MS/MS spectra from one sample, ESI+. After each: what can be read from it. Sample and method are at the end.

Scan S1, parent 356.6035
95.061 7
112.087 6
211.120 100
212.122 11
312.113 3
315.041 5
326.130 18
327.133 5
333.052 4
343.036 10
By mass alone: 112.087 C5H10N3+, 95.061 C5H7N2+. It comes off at 815 s.

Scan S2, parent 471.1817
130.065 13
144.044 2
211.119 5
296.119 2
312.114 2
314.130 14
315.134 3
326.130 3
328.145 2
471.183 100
By mass alone: 130.065 C9H8N+. Commonly read as 130.065 (indole methylene), though other structures fit. It comes off at 817 s.

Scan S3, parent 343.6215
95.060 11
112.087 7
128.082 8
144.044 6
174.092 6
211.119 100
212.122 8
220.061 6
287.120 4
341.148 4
By mass alone: 128.082 C5H10N3O+, 112.087 C5H10N3+, 95.060 C5H7N2+. It comes off at 819 s.

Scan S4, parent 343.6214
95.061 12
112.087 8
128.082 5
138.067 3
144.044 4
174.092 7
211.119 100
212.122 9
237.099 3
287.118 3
By mass alone: 128.082 C5H10N3O+, 112.087 C5H10N3+, 95.061 C5H7N2+. It comes off at 821 s.

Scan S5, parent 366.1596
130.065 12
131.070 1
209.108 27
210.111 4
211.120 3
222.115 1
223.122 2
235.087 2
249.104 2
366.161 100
Best ion formula, uncertain: C24H20N3O+. (p = 0.58). It comes off at 827 s.
Annotated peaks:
- 130.065 = C9H8N+
- 209.108 = C14H13N2+
- 235.087 = C15H11N2O+
- 249.104 = C16H13N2O+
- 366.161 = C24H20N3O+ precursor

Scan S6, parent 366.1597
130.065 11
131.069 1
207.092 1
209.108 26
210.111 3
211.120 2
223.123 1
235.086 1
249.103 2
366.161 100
Best ion formula, uncertain: C24H20N3O+. (p = 0.58). It comes off at 828 s.
Annotated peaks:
- 130.065 = C9H8N+
- 207.092 = C14H11N2+
- 209.108 = C14H13N2+
- 223.123 = C15H15N2+
- 249.103 = C16H13N2O+
- 366.161 = C24H20N3O+ precursor

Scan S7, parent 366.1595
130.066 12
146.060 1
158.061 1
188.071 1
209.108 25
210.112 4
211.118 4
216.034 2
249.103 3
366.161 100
Best ion formula, uncertain: C24H20N3O+. (p = 0.58). It comes off at 832 s.
Annotated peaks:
- 130.066 = C9H8N+
- 146.060 = C9H8NO+
- 158.061 = C10H8NO+
- 209.108 = C14H13N2+
- 249.103 = C16H13N2O+
- 366.161 = C24H20N3O+ precursor

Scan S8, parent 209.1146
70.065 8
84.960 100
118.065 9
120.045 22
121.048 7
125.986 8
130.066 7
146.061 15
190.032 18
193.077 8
Best ion formula, uncertain: C10H18NaO3+. The call may need more than this one scan. Some main peaks are unassigned, so the spectrum may be mixed. It comes off at 836 s.

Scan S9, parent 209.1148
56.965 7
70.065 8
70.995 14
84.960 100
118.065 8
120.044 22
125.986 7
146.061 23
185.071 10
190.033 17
Best ion formula, uncertain: C10H18NaO3+. The call may need more than this one scan. Some main peaks are unassigned, so the spectrum may be mixed. It comes off at 838 s.

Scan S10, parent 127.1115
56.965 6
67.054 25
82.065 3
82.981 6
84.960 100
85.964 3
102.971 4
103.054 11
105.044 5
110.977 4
Likely formula C8H14O ([M+H]+, ion C8H15O+). Some main peaks are unassigned, so the spectrum may be mixed. It comes off at 838 s.

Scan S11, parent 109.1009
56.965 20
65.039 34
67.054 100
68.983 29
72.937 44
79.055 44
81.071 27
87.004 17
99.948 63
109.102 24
Composition C8H13+; not identified further. It comes off at 838 s.

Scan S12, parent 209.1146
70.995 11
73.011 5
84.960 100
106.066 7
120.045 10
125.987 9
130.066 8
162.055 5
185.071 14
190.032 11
Best ion formula, uncertain: C10H18NaO3+. The call may need more than this one scan. Some main peaks are unassigned, so the spectrum may be mixed. It comes off at 839 s.

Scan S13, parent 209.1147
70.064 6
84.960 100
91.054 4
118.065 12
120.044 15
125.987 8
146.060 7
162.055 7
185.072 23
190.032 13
Best ion formula, uncertain: C10H18NaO3+. The call may need more than this one scan. Some main peaks are unassigned, so the spectrum may be mixed. It comes off at 841 s.

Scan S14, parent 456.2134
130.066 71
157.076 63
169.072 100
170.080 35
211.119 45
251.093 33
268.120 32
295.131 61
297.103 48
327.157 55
Best ion formula, uncertain: C25H26N7O2+. (p = 0.78). It comes off at 843 s.
Annotated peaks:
- 130.066 = C9H8N+
- 157.076 = C10H9N2+
- 169.072 = C6H9N4O2+
- 170.080 = C6H10N4O2+•
- 211.119 = C9H15N4O2+
- 251.093 = C14H11N4O+
- 268.120 = C14H14N5O+
- 295.131 = C15H15N6O+
- 297.103 = C20H13N2O+
- 327.157 = C16H19N6O2+

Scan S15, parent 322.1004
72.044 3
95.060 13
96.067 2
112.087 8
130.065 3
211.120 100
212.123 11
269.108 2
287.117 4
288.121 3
By mass alone: 112.087 C5H10N3+, 95.060 C5H7N2+. It comes off at 843 s.

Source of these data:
Organism or sample type: Pseudomonas putida
MS platform: maXis
Preparation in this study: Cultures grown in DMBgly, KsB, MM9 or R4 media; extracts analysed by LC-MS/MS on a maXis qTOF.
Sample: strain: BW11M1; medium: DMBgly
Project: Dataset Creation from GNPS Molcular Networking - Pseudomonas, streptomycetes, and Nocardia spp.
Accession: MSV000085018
